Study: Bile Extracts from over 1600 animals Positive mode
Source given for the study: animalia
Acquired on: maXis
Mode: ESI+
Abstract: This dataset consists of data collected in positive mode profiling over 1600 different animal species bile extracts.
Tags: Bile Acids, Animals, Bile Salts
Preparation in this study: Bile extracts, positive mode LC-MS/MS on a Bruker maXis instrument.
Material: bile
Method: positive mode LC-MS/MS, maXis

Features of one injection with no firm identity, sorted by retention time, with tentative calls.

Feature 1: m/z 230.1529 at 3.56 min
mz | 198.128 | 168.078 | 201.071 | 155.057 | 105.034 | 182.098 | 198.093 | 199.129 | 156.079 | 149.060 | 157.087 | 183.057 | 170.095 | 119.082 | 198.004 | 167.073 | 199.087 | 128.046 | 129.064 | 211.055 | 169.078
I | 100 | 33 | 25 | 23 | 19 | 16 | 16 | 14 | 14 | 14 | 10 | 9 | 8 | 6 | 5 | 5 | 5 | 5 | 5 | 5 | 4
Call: Neutral losses: CH4O to 198.128. Main product ions: 198.128 C14H16N+, 182.098 C13H12N+, 170.095 C12H12N+, 105.034 C7H5O+. Tentative composition C15H20NO+. Much of the strong signal is not assigned to this ion.

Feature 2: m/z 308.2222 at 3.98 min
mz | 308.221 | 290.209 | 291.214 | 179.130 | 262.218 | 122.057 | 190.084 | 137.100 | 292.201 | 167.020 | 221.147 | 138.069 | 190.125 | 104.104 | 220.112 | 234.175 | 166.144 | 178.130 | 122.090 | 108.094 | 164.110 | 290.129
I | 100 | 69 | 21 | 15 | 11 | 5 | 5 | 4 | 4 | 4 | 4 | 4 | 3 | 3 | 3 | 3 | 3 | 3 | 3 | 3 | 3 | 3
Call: Neutral losses: CH2O2 to 262.218. Likely formula C18H29NO3 ([M+H]+, ion C18H30NO3+). A better scan would help confirm this.

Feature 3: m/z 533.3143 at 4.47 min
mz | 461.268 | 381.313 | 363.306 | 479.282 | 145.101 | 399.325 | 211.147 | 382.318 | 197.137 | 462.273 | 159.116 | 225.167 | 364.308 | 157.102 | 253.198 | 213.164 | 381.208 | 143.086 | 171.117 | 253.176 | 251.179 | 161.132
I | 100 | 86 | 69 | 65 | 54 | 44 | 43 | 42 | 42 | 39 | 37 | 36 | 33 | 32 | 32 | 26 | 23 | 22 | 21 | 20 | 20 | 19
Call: Neutral losses: 3 H2O to 479.282. Main product ions: 479.282 C27H43O5S+, 461.268 C27H41O4S+, 363.306 C24H43S+, 211.147 C16H19+, 197.137 C12H21S+, 145.101 C11H13+. Tentatively 5b-Cyprinol sulfate, CC(CCCC(CO)COS(=O)(=O)O)C1CCC2C3C(O)CC4CC(O)CCC4(C)C3CC(O)C12C or a related isomer (C27H48O8S, [M+H]+). Likely class: Steroids and steroid derivatives.

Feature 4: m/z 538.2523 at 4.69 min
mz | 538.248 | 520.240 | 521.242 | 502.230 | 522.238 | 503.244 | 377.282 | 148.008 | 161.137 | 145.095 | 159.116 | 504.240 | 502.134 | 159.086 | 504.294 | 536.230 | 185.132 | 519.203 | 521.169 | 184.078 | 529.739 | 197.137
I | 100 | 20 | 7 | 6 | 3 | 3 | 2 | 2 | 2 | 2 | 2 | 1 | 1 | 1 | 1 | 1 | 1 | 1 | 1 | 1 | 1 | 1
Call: Neutral losses: H2O to 520.240, 2 H2O to 502.230.

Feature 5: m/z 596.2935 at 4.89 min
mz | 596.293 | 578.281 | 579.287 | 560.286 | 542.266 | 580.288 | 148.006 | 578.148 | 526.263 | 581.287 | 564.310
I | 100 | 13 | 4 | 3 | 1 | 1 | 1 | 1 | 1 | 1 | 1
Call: Neutral losses: 3 H2O to 542.266. Ranked ion formulas (unconfirmed): C37H43NO4P+ (score 0.13, explains 86%).

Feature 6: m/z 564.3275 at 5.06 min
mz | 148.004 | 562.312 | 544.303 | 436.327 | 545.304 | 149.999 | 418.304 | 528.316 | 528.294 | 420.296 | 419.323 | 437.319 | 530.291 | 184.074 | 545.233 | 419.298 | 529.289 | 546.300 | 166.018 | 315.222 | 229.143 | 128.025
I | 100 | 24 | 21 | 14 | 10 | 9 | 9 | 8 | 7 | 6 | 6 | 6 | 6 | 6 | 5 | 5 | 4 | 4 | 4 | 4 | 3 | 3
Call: Likely formula C29H51NO6S ([M+Na]+, ion C29H51NNaO6S+). Likely class: Steroids and steroid derivatives. A better scan would help confirm this.
Ranked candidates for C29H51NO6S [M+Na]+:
- 3alpha,7alpha-dihydroxy-5beta-cholestan-26-oyl taurine, CC(CCCC(C)C1CCC2C3C(O)CC4CC(O)CCC4(C)C3CCC12C)C(=O)NCCS(=O)(=O)O (26%)
- CC(CCCCCC(=O)NCCS(=O)(=O)O)C1CCC2C3CCC4CC(O)CCC4(C)C3CC(O)C12C (in silico) (3%)
- not listed (71%)

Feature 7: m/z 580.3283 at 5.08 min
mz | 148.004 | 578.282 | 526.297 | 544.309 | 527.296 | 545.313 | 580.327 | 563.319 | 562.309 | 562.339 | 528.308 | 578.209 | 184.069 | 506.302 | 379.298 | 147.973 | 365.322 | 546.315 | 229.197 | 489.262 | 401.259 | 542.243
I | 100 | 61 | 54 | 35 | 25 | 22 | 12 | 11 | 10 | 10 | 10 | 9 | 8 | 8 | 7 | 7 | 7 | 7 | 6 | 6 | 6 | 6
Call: Neutral losses: 2 H2O to 544.309, 3 H2O to 526.297. Likely formula C29H51NO7S ([M+Na]+, ion C29H51NNaO7S+). Likely class: Steroids and steroid derivatives.

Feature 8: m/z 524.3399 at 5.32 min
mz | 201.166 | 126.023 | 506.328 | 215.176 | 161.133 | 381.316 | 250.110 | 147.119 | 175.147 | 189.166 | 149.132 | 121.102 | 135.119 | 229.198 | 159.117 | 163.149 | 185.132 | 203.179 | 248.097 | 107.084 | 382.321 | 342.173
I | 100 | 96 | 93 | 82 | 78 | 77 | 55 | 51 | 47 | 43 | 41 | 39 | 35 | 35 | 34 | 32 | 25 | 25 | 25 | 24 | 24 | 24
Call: Neutral losses: H2O to 506.328. Fragment formulas: 506.328 C29H48NO4S+, 201.166 C12H25S+, 126.023 C2H8NO3S+. Tentatively 3alpha,7alpha-dihydroxy-5beta-cholestan-26-oyl taurine, CC(CCCC(C)C1CCC2C3C(O)CC4CC(O)CCC4(C)C3CCC12C)C(=O)NCCS(=O)(=O)O or a related isomer (C29H51NO6S, [M+H-H2O]+). Likely class: Steroids and steroid derivatives.
Ranked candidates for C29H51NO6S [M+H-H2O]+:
- 3alpha,7alpha-dihydroxy-5beta-cholestan-26-oyl taurine, CC(CCCC(C)C1CCC2C3C(O)CC4CC(O)CCC4(C)C3CCC12C)C(=O)NCCS(=O)(=O)O (41%)
- not listed (59%)

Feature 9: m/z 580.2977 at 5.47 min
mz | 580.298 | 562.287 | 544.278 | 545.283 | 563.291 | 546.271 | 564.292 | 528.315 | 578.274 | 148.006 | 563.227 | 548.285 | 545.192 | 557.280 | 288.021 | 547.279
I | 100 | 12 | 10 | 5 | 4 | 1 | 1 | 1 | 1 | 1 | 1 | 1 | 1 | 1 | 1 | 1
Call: Neutral losses: H2O to 562.287, 2 H2O to 544.278.

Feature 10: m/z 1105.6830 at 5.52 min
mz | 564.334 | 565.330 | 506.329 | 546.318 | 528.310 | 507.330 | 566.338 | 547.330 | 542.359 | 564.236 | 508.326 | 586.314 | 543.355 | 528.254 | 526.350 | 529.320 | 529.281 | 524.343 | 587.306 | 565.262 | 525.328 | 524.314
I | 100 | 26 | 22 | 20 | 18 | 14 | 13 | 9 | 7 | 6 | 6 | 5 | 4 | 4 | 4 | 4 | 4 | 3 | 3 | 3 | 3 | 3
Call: Tentative composition C58H102N2NaO12S2+. Much of the strong signal is not assigned to this ion.

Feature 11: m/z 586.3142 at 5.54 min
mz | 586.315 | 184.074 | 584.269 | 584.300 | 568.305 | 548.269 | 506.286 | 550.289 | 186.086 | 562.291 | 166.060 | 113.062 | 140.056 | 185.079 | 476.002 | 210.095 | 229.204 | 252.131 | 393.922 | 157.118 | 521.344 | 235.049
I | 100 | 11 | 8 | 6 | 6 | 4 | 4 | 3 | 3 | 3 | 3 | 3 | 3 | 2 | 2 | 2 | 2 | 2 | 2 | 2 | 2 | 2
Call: Neutral losses: H2O to 568.305. Fragments with one fitting formula: 113.062 C6H9O2+.

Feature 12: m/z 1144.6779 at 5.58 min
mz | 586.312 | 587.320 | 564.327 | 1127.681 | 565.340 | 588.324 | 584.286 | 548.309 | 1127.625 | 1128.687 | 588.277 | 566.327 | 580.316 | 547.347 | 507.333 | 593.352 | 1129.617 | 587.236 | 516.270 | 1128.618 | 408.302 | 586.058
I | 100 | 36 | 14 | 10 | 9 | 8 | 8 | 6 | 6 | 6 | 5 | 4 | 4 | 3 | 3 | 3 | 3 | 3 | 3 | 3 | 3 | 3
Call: Tentative composition C60H99NNaO18+. This ion alone may not settle the call. Much of the strong signal is not assigned to this ion.

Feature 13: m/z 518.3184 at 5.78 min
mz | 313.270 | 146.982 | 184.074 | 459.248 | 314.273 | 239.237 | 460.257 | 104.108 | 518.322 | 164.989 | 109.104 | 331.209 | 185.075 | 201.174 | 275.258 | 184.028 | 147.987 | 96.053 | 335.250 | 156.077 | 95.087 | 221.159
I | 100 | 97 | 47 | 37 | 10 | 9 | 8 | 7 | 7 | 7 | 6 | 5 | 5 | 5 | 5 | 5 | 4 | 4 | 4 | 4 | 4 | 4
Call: Neutral losses: C3H9N to 459.248. Peaks explained: 459.248 C21H41NaO7P+, 275.258 C16H35O3+, 239.237 C16H31O+, 146.982 C2H5NaO4P+, 104.108 C5H14NO+. The ion is C24H50NNaO7P+.

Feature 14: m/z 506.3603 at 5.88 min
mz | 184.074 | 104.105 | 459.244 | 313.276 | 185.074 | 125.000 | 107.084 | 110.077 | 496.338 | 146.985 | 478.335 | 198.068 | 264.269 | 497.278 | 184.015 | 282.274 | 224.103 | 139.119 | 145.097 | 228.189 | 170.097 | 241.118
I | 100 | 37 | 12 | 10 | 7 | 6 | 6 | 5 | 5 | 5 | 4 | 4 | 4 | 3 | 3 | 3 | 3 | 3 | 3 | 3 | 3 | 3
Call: Main product ions: 313.276 C19H37O3+, 125.000 C2H6O4P+, 107.084 C8H11+. Tentatively the lipid LPC O-18:2 (C26H52NO6P, [M+H]+).

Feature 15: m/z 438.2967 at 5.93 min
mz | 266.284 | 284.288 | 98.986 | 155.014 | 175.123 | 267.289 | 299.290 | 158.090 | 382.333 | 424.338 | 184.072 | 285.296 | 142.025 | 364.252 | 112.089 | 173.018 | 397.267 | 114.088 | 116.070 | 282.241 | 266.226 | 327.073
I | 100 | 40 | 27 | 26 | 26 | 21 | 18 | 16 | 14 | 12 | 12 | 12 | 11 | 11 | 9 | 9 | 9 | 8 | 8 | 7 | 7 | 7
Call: Fragments: 266.284 C18H36N+, 184.072 C5H15NO4P+, 116.070 C5H10NO2+, 98.986 H4O4P+. Tentatively the lipid LPE O-16:1 (C21H44NO6P, [M+H]+).

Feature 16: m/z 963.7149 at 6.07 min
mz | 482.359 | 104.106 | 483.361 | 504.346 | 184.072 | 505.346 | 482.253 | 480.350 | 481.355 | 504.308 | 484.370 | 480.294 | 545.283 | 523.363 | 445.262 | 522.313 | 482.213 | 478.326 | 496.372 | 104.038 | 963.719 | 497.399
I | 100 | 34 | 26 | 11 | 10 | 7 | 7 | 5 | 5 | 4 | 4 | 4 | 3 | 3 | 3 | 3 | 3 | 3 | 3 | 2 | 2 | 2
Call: Peaks explained: 184.072 C5H15NO4P+, 104.106 C5H14NO+. Tentative composition C48H105N2O12P2+.

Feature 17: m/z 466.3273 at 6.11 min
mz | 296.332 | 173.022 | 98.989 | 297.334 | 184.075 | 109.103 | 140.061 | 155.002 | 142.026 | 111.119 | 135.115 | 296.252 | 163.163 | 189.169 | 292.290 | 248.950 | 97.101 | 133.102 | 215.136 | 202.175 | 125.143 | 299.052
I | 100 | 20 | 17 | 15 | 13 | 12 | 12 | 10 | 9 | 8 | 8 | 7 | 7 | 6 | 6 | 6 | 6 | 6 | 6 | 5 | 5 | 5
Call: Tentatively the lipid LPE O-18:1 (C23H48NO6P, [M+H]+). A better scan would help confirm this.

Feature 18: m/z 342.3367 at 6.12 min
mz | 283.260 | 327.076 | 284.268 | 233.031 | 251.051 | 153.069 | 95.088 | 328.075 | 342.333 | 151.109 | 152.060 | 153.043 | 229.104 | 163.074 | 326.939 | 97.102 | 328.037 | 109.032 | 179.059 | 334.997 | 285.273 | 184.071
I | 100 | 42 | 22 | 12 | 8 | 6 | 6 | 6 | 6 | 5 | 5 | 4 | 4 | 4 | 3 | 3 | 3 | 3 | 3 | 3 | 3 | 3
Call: Tentative composition C21H44NO2+. A better scan would help confirm this.

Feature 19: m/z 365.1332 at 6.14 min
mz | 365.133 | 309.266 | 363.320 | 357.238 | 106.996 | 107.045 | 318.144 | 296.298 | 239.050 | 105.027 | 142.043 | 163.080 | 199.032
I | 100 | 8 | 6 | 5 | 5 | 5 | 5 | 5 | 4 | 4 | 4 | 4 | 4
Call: Tentative composition C20H22NaO5+. A better scan would help confirm this.

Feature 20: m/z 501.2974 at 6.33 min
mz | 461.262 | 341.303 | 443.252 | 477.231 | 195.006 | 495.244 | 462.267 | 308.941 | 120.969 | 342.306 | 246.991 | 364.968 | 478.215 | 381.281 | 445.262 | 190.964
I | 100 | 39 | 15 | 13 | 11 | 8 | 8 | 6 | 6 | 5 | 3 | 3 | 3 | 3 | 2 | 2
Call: Tentative composition C24H47NaO7P+. This ion alone may not settle the call.

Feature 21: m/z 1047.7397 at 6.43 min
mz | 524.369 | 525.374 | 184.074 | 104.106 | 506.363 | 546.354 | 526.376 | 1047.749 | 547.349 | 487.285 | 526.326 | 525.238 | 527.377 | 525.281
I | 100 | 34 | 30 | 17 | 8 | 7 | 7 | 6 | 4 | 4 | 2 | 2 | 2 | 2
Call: The ion is C52H109N2O14P2+. Much of the strong signal is not assigned to this ion.

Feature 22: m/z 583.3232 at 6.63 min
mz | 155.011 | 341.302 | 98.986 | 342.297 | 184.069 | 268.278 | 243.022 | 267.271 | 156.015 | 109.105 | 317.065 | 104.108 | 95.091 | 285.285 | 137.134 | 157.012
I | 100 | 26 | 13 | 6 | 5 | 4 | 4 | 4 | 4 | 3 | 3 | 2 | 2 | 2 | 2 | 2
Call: Fragment formulas: 341.302 C21H41O3+, 98.986 H4O4P+. Probably LPI 18:0, C27H53O12P, as [M+H-H2O]+.
